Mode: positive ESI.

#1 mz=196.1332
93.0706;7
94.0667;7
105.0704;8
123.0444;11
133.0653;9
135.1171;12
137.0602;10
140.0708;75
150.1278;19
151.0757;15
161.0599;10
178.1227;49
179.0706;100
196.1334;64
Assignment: Ion formula C11H18NO2+; adduct and structure open. This scan alone may not settle the call. Confidence 0.97. It comes off at 9.9 min.
Peaks: m/z 196.1334 C11H18NO2+ precursor | m/z 178.1227 C11H16NO+ loss of H2O | m/z 151.0757 C9H11O2+ loss of C2H7N | m/z 150.1278 C10H16N+ loss of CH2O2 | m/z 140.0708 C7H10NO2+ loss of C4H8 | m/z 137.0602 C8H9O2+ loss of C3H9N | m/z 135.1171 C10H15+ loss of CH3NO2 | m/z 133.0653 C9H9O+ loss of C2H9NO | m/z 123.0444 C7H7O2+ loss of C4H11N | m/z 105.0704 C8H9+ loss of C3H9NO2 | m/z 93.0706 C7H9+

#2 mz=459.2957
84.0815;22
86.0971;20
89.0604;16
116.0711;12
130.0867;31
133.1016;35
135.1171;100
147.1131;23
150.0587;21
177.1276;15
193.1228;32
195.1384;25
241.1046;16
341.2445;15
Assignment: Low-mass fragments fit 147.1131 C6H15N2O2+, 135.1171 C10H15+, 133.1016 C10H13+, 116.0711 C5H10NO2+, 89.0604 C4H9O2+, 86.0971 C5H12N+, 84.0815 C5H10N+. Possible markers: 89.0604 (polyethylene glycol unit), 86.0971 (leucine or isoleucine immonium), 84.0815 (lysine or pipecolate immonium). No formula scored well. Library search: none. It comes off at 10.0 min.

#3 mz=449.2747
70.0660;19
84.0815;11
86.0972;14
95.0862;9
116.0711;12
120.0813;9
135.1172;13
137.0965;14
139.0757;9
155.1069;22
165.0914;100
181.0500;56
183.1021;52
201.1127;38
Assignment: Low-mass fragments fit 135.1172 C10H15+, 120.0813 C8H10N+, 116.0711 C5H10NO2+, 95.0862 C7H11+, 86.0972 C5H12N+, 84.0815 C5H10N+, 70.0660 C4H8N+. Possible markers: 70.0660 (proline immonium). No formula scored well. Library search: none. It comes off at 10.0 min.

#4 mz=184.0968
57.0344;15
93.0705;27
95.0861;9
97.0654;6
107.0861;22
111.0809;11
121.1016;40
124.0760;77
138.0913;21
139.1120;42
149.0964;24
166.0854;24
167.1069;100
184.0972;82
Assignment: Ion formula probably C9H14NO3+. It comes off at 10.0 min.

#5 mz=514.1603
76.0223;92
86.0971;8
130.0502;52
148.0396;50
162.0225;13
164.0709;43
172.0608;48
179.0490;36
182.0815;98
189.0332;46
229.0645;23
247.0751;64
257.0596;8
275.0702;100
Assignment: Ion formula probably C20H28N5O9S+. Another ion of the same compound would help confirm this. Confidence 0.68. It comes off at 10.0 min.
Peaks: m/z 189.0332 C6H9N2O3S+ | m/z 182.0815 C9H12NO3+ | m/z 172.0608 C7H10NO4+ | m/z 164.0709 C9H10NO2+ | m/z 162.0225 C5H8NO3S+ | m/z 148.0396 C8H6NO2+ | m/z 130.0502 C5H8NO3+ | m/z 86.0971 C5H12N+ | m/z 76.0223 C2H6NS+

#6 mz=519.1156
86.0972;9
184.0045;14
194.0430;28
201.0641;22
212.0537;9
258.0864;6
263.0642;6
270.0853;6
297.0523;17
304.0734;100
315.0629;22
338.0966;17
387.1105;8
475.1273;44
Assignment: C20H24N4NaO9S+; most likely C20H24N4O9S as [M+Na]+. No structure assigned. Likely class: Carboxylic acids and derivatives. Another ion of the same compound would help confirm this. Confidence 0.74. It comes off at 10.0 min.
Peaks: m/z 475.1273 C19H24N4NaO7S+ loss of CO2 | m/z 270.0853 C12H13N3NaO3+ | m/z 258.0864 C11H13N3NaO3+ | m/z 201.0641 C9H10N2NaO2+ | m/z 194.0430 C7H9NNaO4+ | m/z 86.0972 C5H12N+

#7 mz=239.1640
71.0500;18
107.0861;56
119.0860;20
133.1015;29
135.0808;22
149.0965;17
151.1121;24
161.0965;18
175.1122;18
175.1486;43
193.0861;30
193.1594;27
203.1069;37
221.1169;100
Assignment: Ion formula probably C14H23O3+. Confidence 0.76. It comes off at 10.1 min.
Peaks: m/z 193.1594 C13H21O+ loss of CH2O2 | m/z 175.1486 C13H19+ loss of CH2O2 + H2O | m/z 175.1122 C12H15O+ loss of C2H8O2 | m/z 161.0965 C11H13O+ loss of C3H10O2 | m/z 151.1121 C10H15O+ loss of C4H8O2 | m/z 149.0965 C10H13O+ loss of C4H10O2 | m/z 135.0808 C9H11O+ | m/z 133.1015 C10H13+ | m/z 119.0860 C9H11+ | m/z 107.0861 C8H11+ | m/z 71.0500 C4H7O+

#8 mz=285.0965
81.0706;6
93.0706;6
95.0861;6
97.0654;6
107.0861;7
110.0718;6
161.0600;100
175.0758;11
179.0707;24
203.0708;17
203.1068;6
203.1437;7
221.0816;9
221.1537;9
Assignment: Ion formula probably C13H17O7+. This scan alone may not settle the call. Confidence 0.89. It comes off at 10.1 min.
Peaks: m/z 221.0816 C12H13O4+ loss of CH2O2 + H2O | m/z 203.0708 C12H11O3+ loss of CH6O4 | m/z 179.0707 C10H11O3+ | m/z 175.0758 C11H11O2+ | m/z 161.0600 C10H9O2+ | m/z 107.0861 C8H11+ | m/z 97.0654 C6H9O+ | m/z 95.0861 C7H11+ | m/z 93.0706 C7H9+ | m/z 81.0706 C6H9+

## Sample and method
Sample origin: Mus musculus
Instrument: Q-Exactive
Study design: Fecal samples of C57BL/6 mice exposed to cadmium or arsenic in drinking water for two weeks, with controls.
Sample: method: nanoLC Q-Exactive positive DDA; medium: drinking water; strain: C57BL/6; time: 2 weeks exposure; material: feces
Project: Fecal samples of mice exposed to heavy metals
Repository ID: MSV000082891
